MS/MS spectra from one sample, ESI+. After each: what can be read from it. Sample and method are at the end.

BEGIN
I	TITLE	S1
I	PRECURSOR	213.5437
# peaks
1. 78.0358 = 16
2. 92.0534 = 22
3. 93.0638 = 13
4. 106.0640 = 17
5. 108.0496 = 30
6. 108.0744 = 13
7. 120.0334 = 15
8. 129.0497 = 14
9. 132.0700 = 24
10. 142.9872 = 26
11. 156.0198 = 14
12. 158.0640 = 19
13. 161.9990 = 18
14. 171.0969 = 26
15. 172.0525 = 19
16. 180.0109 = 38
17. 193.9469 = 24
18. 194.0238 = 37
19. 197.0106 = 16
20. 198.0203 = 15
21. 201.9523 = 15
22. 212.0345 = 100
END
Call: Not annotated. Eluted at 3.9 min.

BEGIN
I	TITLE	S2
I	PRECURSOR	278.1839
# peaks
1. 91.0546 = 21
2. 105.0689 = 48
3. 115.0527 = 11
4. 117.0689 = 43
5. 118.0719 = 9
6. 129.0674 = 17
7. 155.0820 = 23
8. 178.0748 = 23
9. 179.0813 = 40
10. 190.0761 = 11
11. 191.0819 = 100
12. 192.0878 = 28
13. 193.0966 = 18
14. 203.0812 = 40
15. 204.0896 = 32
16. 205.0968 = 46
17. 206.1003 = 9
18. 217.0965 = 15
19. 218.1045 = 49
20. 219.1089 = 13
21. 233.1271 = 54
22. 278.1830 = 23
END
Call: Precursor loses C2H7N to 233.1271. Eluted at 13.0 min.

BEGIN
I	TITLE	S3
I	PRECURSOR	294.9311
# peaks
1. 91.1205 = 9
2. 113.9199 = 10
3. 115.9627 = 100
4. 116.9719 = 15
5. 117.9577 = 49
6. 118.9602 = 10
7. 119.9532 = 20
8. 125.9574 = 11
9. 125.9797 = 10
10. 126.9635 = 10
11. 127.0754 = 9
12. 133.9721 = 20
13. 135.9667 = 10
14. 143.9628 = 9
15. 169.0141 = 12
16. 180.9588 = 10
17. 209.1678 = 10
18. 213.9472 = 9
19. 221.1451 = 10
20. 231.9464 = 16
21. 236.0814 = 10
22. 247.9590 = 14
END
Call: No annotation. Eluted at 13.1 min.

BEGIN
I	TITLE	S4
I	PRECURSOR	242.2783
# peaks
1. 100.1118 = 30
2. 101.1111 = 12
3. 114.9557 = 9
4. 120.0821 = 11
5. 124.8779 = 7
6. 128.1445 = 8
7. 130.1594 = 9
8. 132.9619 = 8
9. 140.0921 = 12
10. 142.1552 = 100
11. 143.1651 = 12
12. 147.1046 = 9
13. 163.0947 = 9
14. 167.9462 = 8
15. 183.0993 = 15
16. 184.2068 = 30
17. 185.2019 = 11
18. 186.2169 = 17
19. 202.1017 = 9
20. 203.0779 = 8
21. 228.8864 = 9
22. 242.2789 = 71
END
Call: Precursor loses C4H8 to 186.2169. Eluted at 13.3 min.

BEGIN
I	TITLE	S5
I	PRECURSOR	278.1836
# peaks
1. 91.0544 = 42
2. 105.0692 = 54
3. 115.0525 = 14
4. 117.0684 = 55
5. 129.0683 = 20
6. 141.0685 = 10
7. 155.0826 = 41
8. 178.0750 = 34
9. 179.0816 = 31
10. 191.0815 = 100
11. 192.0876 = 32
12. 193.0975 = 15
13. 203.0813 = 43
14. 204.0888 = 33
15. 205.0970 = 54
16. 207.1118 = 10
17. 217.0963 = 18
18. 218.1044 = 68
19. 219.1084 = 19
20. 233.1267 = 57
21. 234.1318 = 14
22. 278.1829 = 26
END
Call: Precursor loses C2H7N to 233.1267. Small ions: 155.0826 C7H11N2O2+. Eluted at 13.5 min.

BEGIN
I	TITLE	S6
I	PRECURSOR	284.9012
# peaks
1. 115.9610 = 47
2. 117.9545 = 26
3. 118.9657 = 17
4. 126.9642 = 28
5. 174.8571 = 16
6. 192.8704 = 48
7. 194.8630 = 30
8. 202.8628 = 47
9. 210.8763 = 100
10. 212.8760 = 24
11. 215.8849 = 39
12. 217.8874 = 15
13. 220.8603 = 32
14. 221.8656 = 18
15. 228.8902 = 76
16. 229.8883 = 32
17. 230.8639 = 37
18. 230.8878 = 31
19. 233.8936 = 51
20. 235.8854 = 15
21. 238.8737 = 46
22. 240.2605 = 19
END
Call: Reads as inorganic or metal-containing ion. Eluted at 13.9 min.

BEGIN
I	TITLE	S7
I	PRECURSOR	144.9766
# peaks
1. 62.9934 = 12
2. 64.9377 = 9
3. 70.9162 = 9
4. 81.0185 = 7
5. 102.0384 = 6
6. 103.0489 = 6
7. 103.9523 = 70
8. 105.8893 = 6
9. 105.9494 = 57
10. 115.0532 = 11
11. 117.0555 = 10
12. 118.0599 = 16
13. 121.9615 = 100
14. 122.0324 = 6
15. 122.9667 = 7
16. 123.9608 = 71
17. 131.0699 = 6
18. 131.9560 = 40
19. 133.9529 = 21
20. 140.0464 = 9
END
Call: Reads as inorganic or metal-containing ion. Eluted at 14.0 min.

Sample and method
Acquired on: maXis
Sample: method: C18 reverse phase, positive ESI LC-MS/MS; run type: blank
Keywords: Metabolomics
Repository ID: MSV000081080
